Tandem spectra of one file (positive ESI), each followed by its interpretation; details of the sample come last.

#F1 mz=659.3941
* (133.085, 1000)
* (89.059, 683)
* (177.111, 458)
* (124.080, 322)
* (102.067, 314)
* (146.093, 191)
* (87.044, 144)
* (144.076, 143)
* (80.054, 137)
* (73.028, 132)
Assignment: Low-mass fragments fit 89.059 C4H9O2+, 87.044 C4H7O2+, 73.028 C3H5O2+. Possible markers: 89.059 (polyethylene glycol unit). Retention time: 316 s.

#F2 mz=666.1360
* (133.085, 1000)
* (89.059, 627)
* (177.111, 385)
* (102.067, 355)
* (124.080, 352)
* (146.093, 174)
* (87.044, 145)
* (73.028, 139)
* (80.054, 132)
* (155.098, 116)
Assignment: Low-mass fragments fit 89.059 C4H9O2+, 87.044 C4H7O2+, 73.028 C3H5O2+. Possible markers: 89.059 (polyethylene glycol unit). Retention time: 316 s.

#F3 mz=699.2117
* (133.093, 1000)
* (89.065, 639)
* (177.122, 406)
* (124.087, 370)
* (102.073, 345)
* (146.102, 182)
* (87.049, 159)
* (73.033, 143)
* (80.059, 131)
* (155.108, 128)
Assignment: Unassigned. Retention time: 319 s.

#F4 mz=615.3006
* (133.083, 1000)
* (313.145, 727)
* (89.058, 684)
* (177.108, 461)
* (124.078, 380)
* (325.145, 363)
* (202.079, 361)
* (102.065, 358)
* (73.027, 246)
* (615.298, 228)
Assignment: Low-mass fragments fit 124.078 C7H10NO+, 102.065 C3H8N3O+. Retention time: 346 s.

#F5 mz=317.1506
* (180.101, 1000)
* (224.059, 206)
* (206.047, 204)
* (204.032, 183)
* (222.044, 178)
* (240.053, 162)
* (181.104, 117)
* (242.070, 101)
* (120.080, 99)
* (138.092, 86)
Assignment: Candidate ion formulas, none certain: C17H21N2O4+ 0.33. Retention time: 348 s.

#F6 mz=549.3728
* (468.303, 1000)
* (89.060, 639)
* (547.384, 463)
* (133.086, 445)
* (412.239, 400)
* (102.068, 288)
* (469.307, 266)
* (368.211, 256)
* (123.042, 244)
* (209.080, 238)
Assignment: Low-mass fragments fit 89.060 C4H9O2+. Possible markers: 89.060 (polyethylene glycol unit). Retention time: 366 s.

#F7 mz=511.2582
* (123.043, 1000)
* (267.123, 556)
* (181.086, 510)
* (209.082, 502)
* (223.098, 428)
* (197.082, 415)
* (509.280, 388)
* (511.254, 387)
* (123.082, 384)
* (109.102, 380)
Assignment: Low-mass fragments fit 109.102 C8H13+. Retention time: 601 s.

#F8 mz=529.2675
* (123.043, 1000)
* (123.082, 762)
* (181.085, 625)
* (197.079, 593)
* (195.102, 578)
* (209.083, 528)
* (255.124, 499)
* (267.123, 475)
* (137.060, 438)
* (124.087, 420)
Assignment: Candidate ion formulas, none certain: C26H41O11+ 0.34. Retention time: 638 s.

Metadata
Organism: Homo sapiens
MS platform: maXis
Preparation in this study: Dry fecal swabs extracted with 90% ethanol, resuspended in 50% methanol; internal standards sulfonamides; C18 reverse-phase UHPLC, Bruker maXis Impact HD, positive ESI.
Run details: material: feces (swab extract); method: C18 RP-UHPLC, positive ESI, Bruker maXis Impact HD; extract: 90% ethanol, resuspended in 50% methanol
Title: feeding study
Keywords: human, fecal, swab wash test
